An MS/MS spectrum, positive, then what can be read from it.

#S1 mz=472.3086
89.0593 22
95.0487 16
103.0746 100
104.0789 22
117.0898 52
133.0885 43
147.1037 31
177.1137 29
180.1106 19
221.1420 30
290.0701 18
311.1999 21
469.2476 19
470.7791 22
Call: Ion formula probably C21H46NO10+. This spectrum alone may not be enough to confirm it. Elutes at 257 s.
Assigned peaks: 177.1137: C8H17O4+ | 117.0898: C6H13O2+ | 103.0746: C5H11O2+ | 95.0487: C6H7O+ | 89.0593: C4H9O2+

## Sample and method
Sample origin: Homo sapiens
Mass spectrometer: maXis
Preparation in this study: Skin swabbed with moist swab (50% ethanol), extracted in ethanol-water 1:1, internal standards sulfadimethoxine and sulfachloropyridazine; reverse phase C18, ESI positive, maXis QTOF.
Sample: extract: ethanol-water 1:1; material: facial skin swab; method: C18 reverse phase, ESI positive, maXis; clinical group: healthy
Data set: Shiseido skin samples
